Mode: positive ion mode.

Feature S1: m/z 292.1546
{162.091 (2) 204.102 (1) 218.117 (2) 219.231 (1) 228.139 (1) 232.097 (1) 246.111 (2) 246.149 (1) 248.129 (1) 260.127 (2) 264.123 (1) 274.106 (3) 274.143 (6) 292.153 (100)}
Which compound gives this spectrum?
Likely formula C16H21NO4 ([M+H]+, ion C16H22NO4+). Eluted at 2.6 min.

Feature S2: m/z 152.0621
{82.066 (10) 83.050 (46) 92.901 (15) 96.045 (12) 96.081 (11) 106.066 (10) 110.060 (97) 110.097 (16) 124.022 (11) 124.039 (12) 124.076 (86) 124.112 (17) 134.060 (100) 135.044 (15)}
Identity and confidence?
Not annotated. Eluted at 2.7 min.

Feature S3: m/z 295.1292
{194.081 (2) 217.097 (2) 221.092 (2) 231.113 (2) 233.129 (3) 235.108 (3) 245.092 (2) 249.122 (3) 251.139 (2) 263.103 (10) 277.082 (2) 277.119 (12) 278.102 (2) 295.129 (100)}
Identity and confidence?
Likely formula C14H18N2O5 ([M+H]+, ion C14H19N2O5+). Eluted at 2.5 min.
Peaks:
- 194.081 C10H12NO3+ loss of C4H7NO2
- 217.097 C12H13N2O2+ loss of C2H6O3
- 221.092 C11H13N2O3+ loss of C3H6O2
- 231.113 C13H15N2O2+ loss of CH2O2 + H2O
- 233.129 C13H17N2O2+ loss of CH2O3
- 235.108 C12H15N2O3+ loss of C2H4O2
- 245.092 C13H13N2O3+ loss of CH6O2
- 251.139 C13H19N2O3+ loss of CO2
- 263.103 C13H15N2O4+ loss of CH4O
- 277.119 C14H17N2O4+ loss of H2O
- 278.102 C14H16NO5+ loss of NH3
- 295.129 C14H19N2O5+ (precursor)

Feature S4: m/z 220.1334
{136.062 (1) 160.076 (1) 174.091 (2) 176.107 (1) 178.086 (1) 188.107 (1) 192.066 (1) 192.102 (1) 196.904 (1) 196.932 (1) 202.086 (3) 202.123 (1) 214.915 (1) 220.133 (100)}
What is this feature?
The ion is C13H18NO2+. Eluted at 2.2 min.

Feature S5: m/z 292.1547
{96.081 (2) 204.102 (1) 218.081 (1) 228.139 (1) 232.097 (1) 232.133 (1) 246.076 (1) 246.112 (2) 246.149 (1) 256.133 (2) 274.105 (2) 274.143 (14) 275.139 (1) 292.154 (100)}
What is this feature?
Likely formula C16H21NO4 ([M+H]+, ion C16H22NO4+). Eluted at 2.5 min.

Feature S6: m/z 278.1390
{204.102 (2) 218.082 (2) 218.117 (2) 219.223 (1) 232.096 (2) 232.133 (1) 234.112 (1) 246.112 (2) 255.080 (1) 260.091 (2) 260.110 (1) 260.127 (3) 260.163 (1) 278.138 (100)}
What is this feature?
Best ion formula, uncertain: C15H20NO4+. Another ion of the same compound would help confirm this. Eluted at 2.2 min.

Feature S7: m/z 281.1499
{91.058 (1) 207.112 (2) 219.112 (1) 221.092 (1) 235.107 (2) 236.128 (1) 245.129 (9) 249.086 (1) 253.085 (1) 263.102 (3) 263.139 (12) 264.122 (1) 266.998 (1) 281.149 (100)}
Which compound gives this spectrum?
Best ion formula, uncertain: C14H21N2O4+. This scan alone may not settle the call. Eluted at 2.5 min.
Peaks:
- 221.092 C11H13N2O3+ loss of C3H8O
- 236.128 C13H18NO3+ loss of CH3NO
- 245.129 C14H17N2O2+ loss of 2 H2O
- 263.139 C14H19N2O3+ loss of H2O
- 281.149 C14H21N2O4+ (precursor)

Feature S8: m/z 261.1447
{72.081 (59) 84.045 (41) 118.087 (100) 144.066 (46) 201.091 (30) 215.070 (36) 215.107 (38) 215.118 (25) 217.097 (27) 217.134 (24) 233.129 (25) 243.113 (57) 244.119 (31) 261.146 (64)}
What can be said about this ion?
Likely formula C11H20N2O5 ([M+H]+, ion C11H21N2O5+). Eluted at 2.7 min.

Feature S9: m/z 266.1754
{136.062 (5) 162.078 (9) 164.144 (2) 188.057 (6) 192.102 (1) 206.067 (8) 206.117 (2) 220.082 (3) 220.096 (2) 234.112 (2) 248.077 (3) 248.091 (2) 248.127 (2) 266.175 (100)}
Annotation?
Best ion formula, uncertain: C15H24NO3+. This scan alone may not settle the call. Eluted at 2.5 min.

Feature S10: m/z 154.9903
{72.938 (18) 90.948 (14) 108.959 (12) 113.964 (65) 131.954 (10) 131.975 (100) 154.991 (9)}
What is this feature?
Likely inorganic or metal-containing ion. Eluted at 2.5 min.

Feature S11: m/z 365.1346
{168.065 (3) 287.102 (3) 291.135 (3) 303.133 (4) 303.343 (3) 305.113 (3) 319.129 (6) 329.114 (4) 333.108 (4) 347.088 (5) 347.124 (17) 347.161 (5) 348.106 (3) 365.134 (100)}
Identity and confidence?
Likely formula C17H20N2O7 ([M+H]+, ion C17H21N2O7+). Eluted at 2.4 min.
Peaks:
- 168.065 C8H10NO3+ loss of C9H11NO4
- 291.135 C15H19N2O4+ loss of C2H2O3
- 305.113 C15H17N2O5+ loss of C2H4O2
- 319.129 C16H19N2O5+ loss of CH2O2
- 329.114 C17H17N2O5+ loss of 2 H2O
- 347.124 C17H19N2O6+ loss of H2O
- 365.134 C17H21N2O7+ (precursor)

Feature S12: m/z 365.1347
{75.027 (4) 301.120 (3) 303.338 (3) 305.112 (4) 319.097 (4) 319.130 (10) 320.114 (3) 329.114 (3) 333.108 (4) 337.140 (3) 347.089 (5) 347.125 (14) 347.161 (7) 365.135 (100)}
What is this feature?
Best ion formula, uncertain: C17H21N2O7+. Eluted at 2.7 min.
Peaks:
- 301.120 C16H17N2O4+ loss of CH2O2 + H2O
- 319.130 C16H19N2O5+ loss of CH2O2
- 320.114 C16H18NO6+ loss of CH3NO
- 329.114 C17H17N2O5+ loss of 2 H2O
- 337.140 C16H21N2O6+ loss of CO
- 347.125 C17H19N2O6+ loss of H2O
- 365.135 C17H21N2O7+ (precursor)

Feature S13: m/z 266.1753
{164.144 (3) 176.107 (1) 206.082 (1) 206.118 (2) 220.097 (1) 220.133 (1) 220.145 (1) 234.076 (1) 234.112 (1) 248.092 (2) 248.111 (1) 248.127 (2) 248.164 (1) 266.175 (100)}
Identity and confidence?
The ion is C15H24NO3+. Eluted at 2.6 min.

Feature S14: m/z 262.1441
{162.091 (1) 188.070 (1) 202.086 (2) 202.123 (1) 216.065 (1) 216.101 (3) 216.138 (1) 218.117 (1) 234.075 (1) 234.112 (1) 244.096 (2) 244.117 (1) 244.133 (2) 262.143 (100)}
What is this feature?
The ion is C15H20NO3+. Eluted at 2.3 min.

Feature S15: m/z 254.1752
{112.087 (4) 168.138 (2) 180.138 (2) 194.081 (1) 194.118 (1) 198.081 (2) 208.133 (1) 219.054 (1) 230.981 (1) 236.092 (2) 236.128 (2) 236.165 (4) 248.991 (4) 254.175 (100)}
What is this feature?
Best ion formula, uncertain: C14H24NO3+. The call may need more than this one scan. Eluted at 2.6 min.

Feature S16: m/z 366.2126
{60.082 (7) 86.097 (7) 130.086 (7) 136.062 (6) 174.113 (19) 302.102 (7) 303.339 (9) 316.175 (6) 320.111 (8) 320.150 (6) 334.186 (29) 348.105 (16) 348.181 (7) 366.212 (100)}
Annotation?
Fragments with one fitting formula: 174.113 C8H16NO3+, 136.062 C5H6N5+, 130.086 C6H12NO2+, 86.097 C5H12N+. Eluted at 2.4 min.

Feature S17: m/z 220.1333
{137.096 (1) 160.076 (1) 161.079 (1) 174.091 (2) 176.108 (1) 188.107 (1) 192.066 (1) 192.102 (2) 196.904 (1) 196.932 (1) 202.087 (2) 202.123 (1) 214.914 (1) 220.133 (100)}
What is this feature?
The ion is C13H18NO2+. Eluted at 2.3 min.
Peaks:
- 137.096 C9H13O+ loss of C4H5NO
- 160.076 C10H10NO+ loss of C3H8O
- 174.091 C11H12NO+ loss of C2H6O
- 176.108 C11H14NO+ loss of C2H4O
- 188.107 C12H14NO+ loss of CH4O
- 192.102 C11H14NO2+ loss of C2H4
- 202.123 C13H16NO+ loss of H2O
- 220.133 C13H18NO2+ (precursor)

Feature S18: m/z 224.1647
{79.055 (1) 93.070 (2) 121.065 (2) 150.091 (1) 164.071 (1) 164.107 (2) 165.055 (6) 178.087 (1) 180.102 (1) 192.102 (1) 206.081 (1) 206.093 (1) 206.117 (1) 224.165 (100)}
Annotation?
Best ion formula, uncertain: C13H22NO2+. The call may need more than this one scan. Eluted at 2.3 min.

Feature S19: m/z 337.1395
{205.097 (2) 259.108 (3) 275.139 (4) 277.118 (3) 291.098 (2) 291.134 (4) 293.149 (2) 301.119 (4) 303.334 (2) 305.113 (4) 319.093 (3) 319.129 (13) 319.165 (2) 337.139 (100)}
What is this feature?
Best ion formula, uncertain: C16H21N2O6+. Eluted at 2.6 min.
Peaks:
- 205.097 C11H13N2O2+ loss of C5H8O4
- 259.108 C14H15N2O3+ loss of C2H6O3
- 275.139 C15H19N2O3+ loss of CH2O3
- 277.118 C14H17N2O4+ loss of C2H4O2
- 291.098 C14H15N2O5+ loss of C2H6O
- 291.134 C15H19N2O4+ loss of CH2O2
- 293.149 C15H21N2O4+ loss of CO2
- 301.119 C16H17N2O4+ loss of 2 H2O
- 305.113 C15H17N2O5+ loss of CH4O
- 319.129 C16H19N2O5+ loss of H2O
- 337.139 C16H21N2O6+ (precursor)

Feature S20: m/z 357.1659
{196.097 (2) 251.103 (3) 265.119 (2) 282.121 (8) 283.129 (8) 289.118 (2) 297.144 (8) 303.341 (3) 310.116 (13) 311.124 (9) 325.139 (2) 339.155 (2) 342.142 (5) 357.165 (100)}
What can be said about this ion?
Best ion formula, uncertain: C16H25N2O7+. Eluted at 2.3 min.
Peaks:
- 196.097 C10H14NO3+ loss of C6H11NO4
- 251.103 C12H15N2O4+ loss of C4H10O3
- 265.119 C13H17N2O4+ loss of C3H8O3
- 282.121 C13H18N2O5+•
- 283.129 C13H19N2O5+ loss of C3H6O2
- 297.144 C14H21N2O5+ loss of C2H4O2
- 310.116 C14H18N2O6+•
- 311.124 C14H19N2O6+ loss of C2H6O
- 325.139 C15H21N2O6+ loss of CH4O
- 339.155 C16H23N2O6+ loss of H2O
- 342.142 C15H22N2O7+•
- 357.165 C16H25N2O7+ (precursor)

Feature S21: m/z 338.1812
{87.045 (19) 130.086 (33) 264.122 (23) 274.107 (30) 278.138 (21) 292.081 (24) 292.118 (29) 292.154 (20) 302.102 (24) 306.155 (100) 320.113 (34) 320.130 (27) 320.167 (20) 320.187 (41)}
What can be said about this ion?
Best ion formula, uncertain: C14H28NO8+. The call may need more than this one scan. Eluted at 2.3 min.

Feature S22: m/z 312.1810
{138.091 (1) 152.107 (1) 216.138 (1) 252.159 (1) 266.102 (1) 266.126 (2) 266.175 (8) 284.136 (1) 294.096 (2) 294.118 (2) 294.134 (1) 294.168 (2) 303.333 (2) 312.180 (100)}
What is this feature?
Best ion formula, uncertain: C16H26NO5+. Eluted at 2.3 min.

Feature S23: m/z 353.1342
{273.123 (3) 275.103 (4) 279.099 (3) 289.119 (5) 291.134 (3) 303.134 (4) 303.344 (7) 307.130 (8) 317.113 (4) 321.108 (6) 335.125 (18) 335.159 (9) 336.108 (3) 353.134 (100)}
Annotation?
Best ion formula, uncertain: C16H21N2O7+. Eluted at 2.3 min.
Peaks:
- 275.103 C14H15N2O4+ loss of C2H6O3
- 279.099 C13H15N2O5+ loss of C3H6O2
- 289.119 C15H17N2O4+ loss of CH2O2 + H2O
- 307.130 C15H19N2O5+ loss of CH2O2
- 317.113 C16H17N2O5+ loss of 2 H2O
- 335.125 C16H19N2O6+ loss of H2O
- 353.134 C16H21N2O7+ (precursor)

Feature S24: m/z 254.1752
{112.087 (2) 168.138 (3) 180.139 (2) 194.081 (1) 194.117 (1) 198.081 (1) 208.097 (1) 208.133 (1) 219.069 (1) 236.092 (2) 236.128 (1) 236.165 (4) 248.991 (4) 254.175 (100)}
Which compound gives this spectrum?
Best ion formula, uncertain: C14H24NO3+. The call may need more than this one scan. Eluted at 2.5 min.

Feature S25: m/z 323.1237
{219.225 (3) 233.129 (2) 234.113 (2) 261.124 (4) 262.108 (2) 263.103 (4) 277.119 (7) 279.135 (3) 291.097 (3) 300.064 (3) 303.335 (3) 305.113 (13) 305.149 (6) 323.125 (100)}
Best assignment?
Best ion formula, uncertain: C15H19N2O6+. Eluted at 2.4 min.
Peaks:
- 233.129 C13H17N2O2+ loss of C2H2O4
- 234.113 C13H16NO3+ loss of C2H3NO3
- 261.124 C14H17N2O3+ loss of CH2O3
- 262.108 C14H16NO4+ loss of CH3NO2
- 263.103 C13H15N2O4+ loss of C2H4O2
- 277.119 C14H17N2O4+ loss of CH2O2
- 279.135 C14H19N2O4+ loss of CO2
- 305.113 C15H17N2O5+ loss of H2O
- 323.125 C15H19N2O6+ (precursor)

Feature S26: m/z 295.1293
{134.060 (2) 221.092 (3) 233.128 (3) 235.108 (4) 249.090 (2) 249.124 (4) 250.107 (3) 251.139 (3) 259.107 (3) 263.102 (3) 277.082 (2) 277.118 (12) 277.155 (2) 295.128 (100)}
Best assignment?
Best ion formula, uncertain: C14H19N2O5+. Eluted at 2.3 min.
Peaks:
- 134.060 C8H8NO+ loss of C6H11NO4
- 233.128 C13H17N2O2+ loss of CH2O3
- 235.108 C12H15N2O3+ loss of C2H4O2
- 249.124 C13H17N2O3+ loss of CH2O2
- 251.139 C13H19N2O3+ loss of CO2
- 277.118 C14H17N2O4+ loss of H2O
- 295.128 C14H19N2O5+ (precursor)

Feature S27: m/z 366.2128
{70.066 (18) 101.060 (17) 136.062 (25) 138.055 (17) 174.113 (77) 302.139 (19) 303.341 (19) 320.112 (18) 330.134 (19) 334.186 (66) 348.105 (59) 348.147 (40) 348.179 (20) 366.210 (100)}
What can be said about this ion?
Fragments with one fitting formula: 174.113 C8H16NO3+, 138.055 C7H8NO2+, 136.062 C5H6N5+, 101.060 C5H9O2+. Eluted at 2.5 min.

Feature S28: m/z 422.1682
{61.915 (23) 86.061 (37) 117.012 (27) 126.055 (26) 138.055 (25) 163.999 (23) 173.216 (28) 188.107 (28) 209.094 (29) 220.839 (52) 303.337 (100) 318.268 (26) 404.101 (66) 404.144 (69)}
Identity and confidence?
Fragments with one fitting formula: 138.055 C7H8NO2+, 126.055 C6H8NO2+, 86.061 C4H8NO+. Eluted at 2.5 min.

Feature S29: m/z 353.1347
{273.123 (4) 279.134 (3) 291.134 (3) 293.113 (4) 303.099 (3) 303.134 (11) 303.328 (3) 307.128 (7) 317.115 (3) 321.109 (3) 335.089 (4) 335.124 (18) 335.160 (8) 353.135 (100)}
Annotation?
Best ion formula, uncertain: C16H21N2O7+. Eluted at 2.5 min.
Peaks:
- 273.123 C15H17N2O3+ loss of CH4O4
- 279.134 C14H19N2O4+ loss of C2H2O3
- 291.134 C15H19N2O4+ loss of CH2O3
- 293.113 C14H17N2O5+ loss of C2H4O2
- 303.099 C15H15N2O5+ loss of CH6O2
- 317.115 C16H17N2O5+ loss of 2 H2O
- 321.109 C15H17N2O6+ loss of CH4O
- 335.124 C16H19N2O6+ loss of H2O
- 353.135 C16H21N2O7+ (precursor)

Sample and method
Listed for the study as a whole: Synechococcus, environmental samples
MS platform: Orbitrap QExactive HF
Preparation in this study: Solid-phase extracted DOM and algal extracts, reversed-phase LC, Orbitrap Q Exactive HF, positive mode MS2.
Sample metadata: material: mixture of algal extract and marine DOM
Dataset: DOM Interlab-LCMS 2021 - lab15
Tags: DOM, Interlab Study
Accession: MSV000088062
